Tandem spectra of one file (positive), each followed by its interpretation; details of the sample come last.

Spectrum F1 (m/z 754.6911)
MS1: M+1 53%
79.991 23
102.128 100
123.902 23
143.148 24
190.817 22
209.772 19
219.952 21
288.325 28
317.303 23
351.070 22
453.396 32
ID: Tentative composition C46H92NO6+. Retention 21.7 min. CE 23.

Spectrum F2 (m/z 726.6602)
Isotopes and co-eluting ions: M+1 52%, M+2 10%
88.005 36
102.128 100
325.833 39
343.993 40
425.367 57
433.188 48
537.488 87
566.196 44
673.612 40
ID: Tentative composition C44H88NO6+. Retention 21.7 min. CE 23.

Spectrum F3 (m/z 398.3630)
57.070 20 [C4H9+]
81.070 17 [C6H9+]
82.073 5
95.085 5 [C7H11+]
98.097 7 [C6H12N+]
116.107 38 [C6H14NO+]
127.112 23 [C8H15O+]
128.115 9
134.118 61 [C6H16NO2+]
155.143 20 [C10H19O+]
156.146 10
323.294 14 [C21H39O2+ loss of C3H9NO]
380.352 53 [C24H46NO2+ loss of H2O]
398.363 100 [precursor]
ID: A weak lead: FA 18:1 amide of diisopropanolamine, C24H47NO3, [M+H]+. Estimated probability 0.59. The spectrum may be mixed. Retention 21.7 min. CE 23.

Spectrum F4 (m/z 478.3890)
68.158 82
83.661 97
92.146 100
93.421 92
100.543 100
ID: Tentative composition C29H52NO4+. A better scan would help confirm this. Much of the strong signal is not assigned to this ion. The spectrum may be mixed. Retention 21.7 min. CE 23.

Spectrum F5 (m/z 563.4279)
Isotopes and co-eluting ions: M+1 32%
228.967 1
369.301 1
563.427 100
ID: Composition C32H60NaO6+; not identified further. Retention 21.7 min. CE 23.

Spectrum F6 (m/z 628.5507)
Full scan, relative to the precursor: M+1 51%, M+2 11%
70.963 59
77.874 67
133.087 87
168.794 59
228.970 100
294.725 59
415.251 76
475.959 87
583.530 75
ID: Tentative composition C37H74NO6+. Much of the strong signal is not assigned to this ion. Retention 21.7 min. CE 23.

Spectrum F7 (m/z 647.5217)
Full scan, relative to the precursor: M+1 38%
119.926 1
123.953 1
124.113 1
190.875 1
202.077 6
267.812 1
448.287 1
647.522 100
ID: Composition C38H72NaO6+; not identified further. Another ion of the same compound would help confirm this. Retention 21.7 min. CE 23.

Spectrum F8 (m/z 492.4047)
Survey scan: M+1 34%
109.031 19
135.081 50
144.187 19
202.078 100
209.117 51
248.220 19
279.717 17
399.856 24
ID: Tentative composition C30H54NO4+. A better scan would help confirm this. Retention 21.7 min. CE 23.

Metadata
Organism: Homo sapiens
MS platform: Thermo Orbitrap Exploris 240
Run details: strain: HFF-hTERT fibroblasts; time: 48 hours post infection; treatment: HCMV infection (TB40/E-GFP); material: cultured fibroblast cells; sample source: Primary human fibroblast cells (HFF)
Study: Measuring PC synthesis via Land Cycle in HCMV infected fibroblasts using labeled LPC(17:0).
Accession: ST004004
